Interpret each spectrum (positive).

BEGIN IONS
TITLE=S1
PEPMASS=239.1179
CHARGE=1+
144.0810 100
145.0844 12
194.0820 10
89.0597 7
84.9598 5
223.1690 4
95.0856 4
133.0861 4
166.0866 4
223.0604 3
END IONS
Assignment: Tentative composition C15H15N2O+. RT = 2.5 min.
Fragment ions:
- 95.0856 C7H11+
- 144.0810 C10H10N+
Possible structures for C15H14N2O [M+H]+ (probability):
- O=c1ccccn1CCc1c[nH]c2ccccc12 (in silico): 0.11
- 1-[2-(1H-indol-3-yl)ethyl]pyrrole-2-carbaldehyde, O=Cc1cccn1CCc1c[nH]c2ccccc12: 0.05
- not listed: 0.84

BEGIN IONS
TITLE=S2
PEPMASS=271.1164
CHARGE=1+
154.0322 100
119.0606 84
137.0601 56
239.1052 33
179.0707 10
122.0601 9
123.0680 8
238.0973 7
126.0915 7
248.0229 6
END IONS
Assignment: Tentative composition C13H19O6+. A better scan would help confirm this. RT = 2.5 min

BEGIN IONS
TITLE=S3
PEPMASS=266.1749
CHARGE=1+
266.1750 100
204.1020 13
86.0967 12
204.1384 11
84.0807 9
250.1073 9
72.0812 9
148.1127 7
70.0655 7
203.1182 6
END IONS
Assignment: Tentative composition C15H24NO3+. RT = 2.3 min.
Fragment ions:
- 70.0655 C4H8N+
- 72.0812 C4H10N+
- 84.0807 C5H10N+
- 86.0967 C5H12N+
- 148.1127 C10H14N+
- 204.1020 C12H14NO2+
- 204.1384 C13H18NO+
- 266.1750 C15H24NO3+ precursor
Possible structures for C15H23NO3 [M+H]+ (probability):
- oxprenolol, C=CCOc1ccccc1OCC(O)CNC(C)C: 0.21
- not listed: 0.79

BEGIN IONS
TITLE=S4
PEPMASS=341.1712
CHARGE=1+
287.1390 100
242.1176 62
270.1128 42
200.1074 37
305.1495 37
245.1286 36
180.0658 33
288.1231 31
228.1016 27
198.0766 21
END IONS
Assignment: Likely formula C16H24N2O6 ([M+H]+, ion C16H25N2O6+). RT = 2.2 min.
Fragment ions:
- 180.0658 C9H10NO3+
- 198.0766 C9H12NO4+
- 200.1074 C13H14NO+
- 228.1016 C14H14NO2+
- 242.1176 C15H16NO2+
- 245.1286 C14H17N2O2+
- 270.1128 C16H16NO3+
- 287.1390 C16H19N2O3+
- 288.1231 C16H18NO4+
- 305.1495 C16H21N2O4+

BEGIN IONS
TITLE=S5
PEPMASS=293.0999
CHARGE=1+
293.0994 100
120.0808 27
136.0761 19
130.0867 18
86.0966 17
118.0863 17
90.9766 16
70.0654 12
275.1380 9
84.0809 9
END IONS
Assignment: By mass alone: 136.0761 C8H10NO+, 130.0867 C6H12NO2+, 120.0808 C8H10N+, 118.0863 C5H12NO2+, 86.0966 C5H12N+, 84.0809 C5H10N+, 70.0654 C4H8N+. Commonly read as 136.0761 (tyrosine immonium), 120.0808 (phenylalanine immonium), 86.0966 (leucine or isoleucine immonium), though other structures fit. RT = 2.5 min

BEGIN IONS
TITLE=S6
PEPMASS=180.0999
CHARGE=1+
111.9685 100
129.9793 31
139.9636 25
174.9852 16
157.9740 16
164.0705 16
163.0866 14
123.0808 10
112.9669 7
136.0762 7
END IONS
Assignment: Composition C8H15NNaO2+; not identified further. Another ion of the same compound would help confirm this. Much of the strong signal is not assigned to this ion. RT = 2.1 min

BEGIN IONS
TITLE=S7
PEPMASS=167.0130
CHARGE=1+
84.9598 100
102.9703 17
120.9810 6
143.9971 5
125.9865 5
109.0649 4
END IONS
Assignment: Reads as inorganic or metal-containing ion. RT = 2.2 min

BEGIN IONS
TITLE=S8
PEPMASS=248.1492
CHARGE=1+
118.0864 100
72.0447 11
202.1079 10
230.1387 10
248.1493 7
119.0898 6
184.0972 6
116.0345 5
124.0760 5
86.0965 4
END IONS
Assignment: Likely CCOC(=O)CCNC(=O)C(O)C(C)(C)CO (C11H21NO5, [M+H]+). RT = 2.5 min.
Fragment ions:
- 72.0447 C3H6NO+
- 86.0965 C5H12N+
- 116.0345 C4H6NO3+
- 118.0864 C5H12NO2+ (*NCCC(=O)OCC)
- 124.0760 C7H10NO+
- 184.0972 C9H14NO3+
- 202.1079 C9H16NO4+
- 230.1387 C11H20NO4+
- 248.1493 C11H22NO5+ precursor
Possible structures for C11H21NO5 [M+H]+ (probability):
- CCOC(=O)CCNC(=O)C(O)C(C)(C)CO: 0.74
- not listed: 0.26

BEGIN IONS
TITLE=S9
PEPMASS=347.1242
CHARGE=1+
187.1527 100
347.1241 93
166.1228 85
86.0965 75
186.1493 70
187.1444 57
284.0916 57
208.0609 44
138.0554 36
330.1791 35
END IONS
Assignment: Tentative composition C17H19N2O6+. A better scan would help confirm this. RT = 2.4 min.
Fragment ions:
- 86.0965 C5H12N+
- 138.0554 C7H8NO2+
- 208.0609 C10H10NO4+
- 284.0916 C16H14NO4+
- 347.1241 C17H19N2O6+ precursor

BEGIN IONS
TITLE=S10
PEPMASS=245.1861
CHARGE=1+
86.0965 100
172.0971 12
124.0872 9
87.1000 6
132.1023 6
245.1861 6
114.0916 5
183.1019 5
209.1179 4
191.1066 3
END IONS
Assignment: [M+H]+ of C12H24N2O3; probably Leucylleucine, CC(C)CC(N)C(=O)NC(CC(C)C)C(=O)O or a near isomer. RT = 2.3 min.
Fragment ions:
- 86.0965 C5H12N+
- 114.0916 C6H12NO+
- 132.1023 C6H14NO2+
- 172.0971 C8H14NO3+
- 245.1861 C12H25N2O3+ precursor
Possible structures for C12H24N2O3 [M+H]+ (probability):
- Leucylleucine, CC(C)CC(N)C(=O)NC(CC(C)C)C(=O)O: 0.49
- H-Leu-Ile-OH, CCC(C)C(NC(=O)C(N)CC(C)C)C(=O)O: 0.05
- H-Ile-Leu-OH, CCC(C)C(N)C(=O)NC(CC(C)C)C(=O)O: 0.04
- Isoleucylisoleucine, CCC(C)C(N)C(=O)NC(C(=O)O)C(C)CC: 0.03
- not listed: 0.39

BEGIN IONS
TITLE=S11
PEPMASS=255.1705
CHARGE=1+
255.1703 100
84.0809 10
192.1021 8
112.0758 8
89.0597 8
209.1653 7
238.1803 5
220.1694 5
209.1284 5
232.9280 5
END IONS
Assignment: Likely formula C13H22N2O3 ([M+H]+, ion C13H23N2O3+). RT = 2.1 min.
Fragment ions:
- 84.0809 C5H10N+
- 112.0758 C6H10NO+
- 192.1021 C11H14NO2+
- 209.1284 C11H17N2O2+
- 209.1653 C12H21N2O+
- 255.1703 C13H23N2O3+ precursor

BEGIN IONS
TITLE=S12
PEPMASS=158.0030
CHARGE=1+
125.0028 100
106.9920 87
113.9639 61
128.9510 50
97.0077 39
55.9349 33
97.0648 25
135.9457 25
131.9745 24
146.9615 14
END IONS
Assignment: Probably not a sample metabolite as such: iron adduct ion, FeC5H10O2+. A better scan would help confirm this. RT = 2.2 min

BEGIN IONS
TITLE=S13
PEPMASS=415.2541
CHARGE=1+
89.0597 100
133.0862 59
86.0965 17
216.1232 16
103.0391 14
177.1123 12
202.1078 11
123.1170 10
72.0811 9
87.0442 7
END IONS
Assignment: By mass alone: 133.0862 C6H13O3+, 123.1170 C9H15+, 103.0391 C4H7O3+, 89.0597 C4H9O2+, 87.0442 C4H7O2+, 86.0965 C5H12N+, 72.0811 C4H10N+. Commonly read as 133.0862 (polyethylene glycol unit), 89.0597 (polyethylene glycol unit), 86.0965 (leucine or isoleucine immonium), though other structures fit. RT = 2.5 min

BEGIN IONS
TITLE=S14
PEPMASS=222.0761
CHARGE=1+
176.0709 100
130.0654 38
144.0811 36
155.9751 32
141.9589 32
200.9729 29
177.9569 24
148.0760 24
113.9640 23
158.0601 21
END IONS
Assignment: Likely formula C11H11NO4 ([M+H]+, ion C11H12NO4+). RT = 2.2 min

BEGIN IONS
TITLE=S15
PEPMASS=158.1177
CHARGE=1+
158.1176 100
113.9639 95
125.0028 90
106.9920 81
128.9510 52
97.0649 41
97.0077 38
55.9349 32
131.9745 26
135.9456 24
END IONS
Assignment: Composition C8H16NO2+; not identified further. Much of the strong signal is not assigned to this ion. RT = 2.1 min

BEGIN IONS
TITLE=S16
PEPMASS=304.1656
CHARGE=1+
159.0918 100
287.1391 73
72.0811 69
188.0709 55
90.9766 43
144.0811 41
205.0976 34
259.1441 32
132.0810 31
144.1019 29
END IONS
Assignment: [M+H]+ of C16H21N3O3; probably Val-trp, CC(C)C(N)C(=O)NC(Cc1c[nH]c2ccccc12)C(=O)O or a near isomer. RT = 2.3 min.
Fragment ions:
- 72.0811 C4H10N+
- 132.0810 C9H10N+
- 144.0811 C10H10N+
- 144.1019 C7H14NO2+
- 159.0918 C10H11N2+
- 188.0709 C11H10NO2+
- 205.0976 C11H13N2O2+
- 259.1441 C15H19N2O2+
- 287.1391 C16H19N2O3+
Possible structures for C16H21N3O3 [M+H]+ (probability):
- Val-trp, CC(C)C(N)C(=O)NC(Cc1c[nH]c2ccccc12)C(=O)O: 0.72
- tryptophylvaline, CC(C)C(NC(=O)C(N)Cc1c[nH]c2ccccc12)C(=O)O: 0.04
- 2-(2-aminopentanoylamino)-3-(1H-indol-3-yl)propanoic acid, CCCC(N)C(=O)NC(Cc1c[nH]c2ccccc12)C(=O)O: 0.03
- not listed: 0.21

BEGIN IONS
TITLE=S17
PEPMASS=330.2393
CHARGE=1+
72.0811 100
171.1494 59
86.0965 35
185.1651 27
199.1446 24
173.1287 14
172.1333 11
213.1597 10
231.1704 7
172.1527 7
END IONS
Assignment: Likely formula C16H31N3O4 ([M+H]+, ion C16H32N3O4+). RT = 2.5 min.
Fragment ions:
- 72.0811 C4H10N+
- 86.0965 C5H12N+
- 171.1494 C9H19N2O+
- 172.1333 C9H18NO2+
- 173.1287 C8H17N2O2+
- 185.1651 C10H21N2O+
- 199.1446 C10H19N2O2+
- 213.1597 C11H21N2O2+
- 231.1704 C11H23N2O3+
Possible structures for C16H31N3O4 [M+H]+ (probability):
- Val-Val-Leu, CC(C)CC(NC(=O)C(NC(=O)C(N)C(C)C)C(C)C)C(=O)O: 0.29
- Val-Val-Ile, CCC(C)C(NC(=O)C(NC(=O)C(N)C(C)C)C(C)C)C(=O)O: 0.18
- not listed: 0.53

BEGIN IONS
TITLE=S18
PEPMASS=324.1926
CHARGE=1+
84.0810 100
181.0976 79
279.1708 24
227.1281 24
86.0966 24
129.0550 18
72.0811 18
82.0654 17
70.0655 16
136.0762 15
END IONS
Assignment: Likely formula C16H25N3O4 ([M+H]+, ion C16H26N3O4+). A better scan would help confirm this. RT = 2.3 min.
Fragment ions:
- 70.0655 C4H8N+
- 72.0811 C4H10N+
- 82.0654 C5H8N+
- 84.0810 C5H10N+
- 86.0966 C5H12N+
- 129.0550 C6H9O3+
- 136.0762 C8H10NO+
- 181.0976 C9H13N2O2+
- 227.1281 C12H19O4+
- 279.1708 C15H23N2O3+

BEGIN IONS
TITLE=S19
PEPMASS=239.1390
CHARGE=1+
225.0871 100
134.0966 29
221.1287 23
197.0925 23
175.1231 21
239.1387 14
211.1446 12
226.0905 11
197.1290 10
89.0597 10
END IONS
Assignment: Composition C12H19N2O3+; not identified further. RT = 2.3 min.
Fragment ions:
- 134.0966 C9H12N+
- 175.1231 C11H15N2+
- 197.0925 C9H13N2O3+
- 197.1290 C10H17N2O2+
- 211.1446 C11H19N2O2+
- 221.1287 C12H17N2O2+
- 239.1387 C12H19N2O3+ precursor

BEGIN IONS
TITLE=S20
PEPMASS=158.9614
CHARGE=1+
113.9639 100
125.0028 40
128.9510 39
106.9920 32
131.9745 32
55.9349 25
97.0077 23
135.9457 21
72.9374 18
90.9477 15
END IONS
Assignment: Reads as inorganic or metal-containing ion. RT = 2.3 min

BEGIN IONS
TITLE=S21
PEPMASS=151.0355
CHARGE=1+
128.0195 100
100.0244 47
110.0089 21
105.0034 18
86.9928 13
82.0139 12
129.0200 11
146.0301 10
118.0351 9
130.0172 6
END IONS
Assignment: Probably not a sample metabolite as such: magnesium adduct ion, MgC5H7N2O2+. RT = 2.3 min

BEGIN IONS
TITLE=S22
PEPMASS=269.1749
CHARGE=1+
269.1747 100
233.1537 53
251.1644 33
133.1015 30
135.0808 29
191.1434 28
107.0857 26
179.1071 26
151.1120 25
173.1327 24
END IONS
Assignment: Precursor loses H2O to 251.1644, 2 H2O to 233.1537. By mass alone: 151.1120 C10H15O+, 135.0808 C9H11O+, 133.1015 C10H13+, 107.0857 C8H11+. RT = 2.4 min

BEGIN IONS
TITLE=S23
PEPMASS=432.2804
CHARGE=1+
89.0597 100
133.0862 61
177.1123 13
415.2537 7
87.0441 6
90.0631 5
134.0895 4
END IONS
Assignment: Likely Nonaethylene glycol, OCCOCCOCCOCCOCCOCCOCCOCCOCCO (C18H38O10, [M+NH4]+). RT = 2.5 min.
Fragment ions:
- 87.0441 C4H7O2+
- 89.0597 C4H9O2+ (*CCOCCO)
- 133.0862 C6H13O3+ (*CCOCCOCCO)
- 177.1123 C8H17O4+ (*CCOCCOCCOCCO)
- 415.2537 C18H39O10+
Possible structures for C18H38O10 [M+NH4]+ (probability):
- Nonaethylene glycol, OCCOCCOCCOCCOCCOCCOCCOCCOCCO: 0.88
- not listed: 0.12

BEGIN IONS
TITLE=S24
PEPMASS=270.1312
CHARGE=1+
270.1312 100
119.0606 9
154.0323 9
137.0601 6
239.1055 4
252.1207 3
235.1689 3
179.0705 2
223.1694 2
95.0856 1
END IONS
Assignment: Composition C11H21NNaO5+; not identified further. Another ion of the same compound would help confirm this. RT = 2.5 min

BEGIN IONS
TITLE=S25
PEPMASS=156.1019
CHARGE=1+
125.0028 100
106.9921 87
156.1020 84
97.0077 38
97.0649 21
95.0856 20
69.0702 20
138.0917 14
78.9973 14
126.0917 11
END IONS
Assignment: Likely formula C8H13NO2 ([M+H]+, ion C8H14NO2+). Much of the strong signal is not assigned to this ion. RT = 2.5 min

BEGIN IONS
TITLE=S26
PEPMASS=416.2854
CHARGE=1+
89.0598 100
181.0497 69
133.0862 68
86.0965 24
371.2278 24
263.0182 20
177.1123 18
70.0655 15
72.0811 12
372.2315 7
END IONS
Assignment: Tentative composition C18H42NO9+. A better scan would help confirm this. RT = 2.4 min.
Fragment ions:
- 89.0598 C4H9O2+
- 133.0862 C6H13O3+
- 177.1123 C8H17O4+
- 181.0497 C9H9O4+
- 371.2278 C16H35O9+

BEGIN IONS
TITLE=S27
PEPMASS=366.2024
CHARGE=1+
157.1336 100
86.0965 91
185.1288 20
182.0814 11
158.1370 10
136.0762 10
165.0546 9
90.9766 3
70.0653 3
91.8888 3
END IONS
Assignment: [M+H]+ of C18H27N3O5; a weak lead is Ala-Ile-Tyr, CCC(C)C(NC(=O)C(C)N)C(=O)NC(Cc1ccc(O)cc1)C(=O)O or something close to it. RT = 2.2 min.
Fragment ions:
- 86.0965 C5H12N+
- 136.0762 C8H10NO+
- 157.1336 C8H17N2O+
- 165.0546 C9H9O3+
- 182.0814 C9H12NO3+
- 185.1288 C9H17N2O2+
Possible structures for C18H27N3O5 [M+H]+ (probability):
- Ile-Ala-Tyr, CCC(C)C(N)C(=O)NC(C)C(=O)NC(Cc1ccc(O)cc1)C(=O)O: 0.17
- Ala-Ile-Tyr, CCC(C)C(NC(=O)C(C)N)C(=O)NC(Cc1ccc(O)cc1)C(=O)O: 0.10
- Leu-Ala-Tyr, CC(C)CC(N)C(=O)NC(C)C(=O)NC(Cc1ccc(O)cc1)C(=O)O: 0.06
- not listed: 0.67

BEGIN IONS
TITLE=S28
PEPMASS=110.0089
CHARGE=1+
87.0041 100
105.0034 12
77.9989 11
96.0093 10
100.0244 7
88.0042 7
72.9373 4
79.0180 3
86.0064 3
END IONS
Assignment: Probably not a sample metabolite as such: magnesium adduct ion, MgC3H4NO2+. RT = 2.1 min

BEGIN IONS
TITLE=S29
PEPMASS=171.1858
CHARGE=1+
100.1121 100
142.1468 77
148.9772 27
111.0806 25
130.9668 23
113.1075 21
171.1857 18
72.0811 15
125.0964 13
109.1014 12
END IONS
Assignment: Likely formula C10H22N2 ([M+H]+, ion C10H23N2+). RT = 2.3 min.
Fragment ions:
- 72.0811 C4H10N+
- 100.1121 C6H14N+
- 113.1075 C6H13N2+
- 171.1857 C10H23N2+ precursor

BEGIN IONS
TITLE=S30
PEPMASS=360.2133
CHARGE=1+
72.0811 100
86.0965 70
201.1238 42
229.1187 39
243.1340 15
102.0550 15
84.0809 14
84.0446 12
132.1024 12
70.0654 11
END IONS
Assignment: Likely formula C16H29N3O6 ([M+H]+, ion C16H30N3O6+). RT = 2.3 min.
Fragment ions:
- 70.0654 C4H8N+
- 72.0811 C4H10N+
- 84.0446 C4H6NO+
- 84.0809 C5H10N+
- 86.0965 C5H12N+
- 102.0550 C4H8NO2+
- 132.1024 C6H14NO2+
- 201.1238 C9H17N2O3+
- 229.1187 C10H17N2O4+
- 243.1340 C11H19N2O4+
Possible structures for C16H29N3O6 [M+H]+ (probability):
- Val-Glu-Ile, CCC(C)C(NC(=O)C(CCC(=O)O)NC(=O)C(N)C(C)C)C(=O)O: 0.07
- Glu-Val-Ile, CCC(C)C(NC(=O)C(NC(=O)C(N)CCC(=O)O)C(C)C)C(=O)O: 0.03
- not listed: 0.90

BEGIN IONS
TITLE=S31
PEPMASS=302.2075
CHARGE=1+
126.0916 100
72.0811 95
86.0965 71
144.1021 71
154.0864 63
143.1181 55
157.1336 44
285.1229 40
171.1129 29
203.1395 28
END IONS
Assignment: Likely formula C14H27N3O4 ([M+H]+, ion C14H28N3O4+). A better scan would help confirm this. RT = 2.2 min.
Fragment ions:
- 72.0811 C4H10N+
- 86.0965 C5H12N+
- 126.0916 C7H12NO+
- 143.1181 C7H15N2O+
- 144.1021 C7H14NO2+
- 154.0864 C8H12NO2+
- 157.1336 C8H17N2O+
- 171.1129 C8H15N2O2+
- 203.1395 C9H19N2O3+

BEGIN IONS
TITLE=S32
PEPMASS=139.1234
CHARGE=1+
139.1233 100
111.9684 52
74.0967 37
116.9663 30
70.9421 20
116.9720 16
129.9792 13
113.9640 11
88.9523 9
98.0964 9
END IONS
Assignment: Tentative composition C8H15N2+. This spectrum alone may not be enough to confirm it. RT = 2.2 min

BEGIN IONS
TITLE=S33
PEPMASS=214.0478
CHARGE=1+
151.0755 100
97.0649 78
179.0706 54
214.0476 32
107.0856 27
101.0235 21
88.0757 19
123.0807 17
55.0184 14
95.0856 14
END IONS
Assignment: Tentative composition C10H9NNaO3+. This spectrum alone may not be enough to confirm it. Much of the strong signal is not assigned to this ion. RT = 2.4 min

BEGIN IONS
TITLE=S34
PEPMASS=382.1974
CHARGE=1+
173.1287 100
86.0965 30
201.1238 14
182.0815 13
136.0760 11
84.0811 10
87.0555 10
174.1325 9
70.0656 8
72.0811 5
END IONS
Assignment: Likely formula C18H27N3O6 ([M+H]+, ion C18H28N3O6+). RT = 2.2 min.
Fragment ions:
- 70.0656 C4H8N+
- 72.0811 C4H10N+
- 84.0811 C5H10N+
- 86.0965 C5H12N+
- 87.0555 C3H7N2O+
- 136.0760 C8H10NO+
- 173.1287 C8H17N2O2+
- 182.0815 C9H12NO3+
- 201.1238 C9H17N2O3+
Possible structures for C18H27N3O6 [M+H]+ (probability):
- Ser-Leu-Tyr, CC(C)CC(NC(=O)C(N)CO)C(=O)NC(Cc1ccc(O)cc1)C(=O)O: 0.30
- Ser-Ile-Tyr, CCC(C)C(NC(=O)C(N)CO)C(=O)NC(Cc1ccc(O)cc1)C(=O)O: 0.12
- not listed: 0.58

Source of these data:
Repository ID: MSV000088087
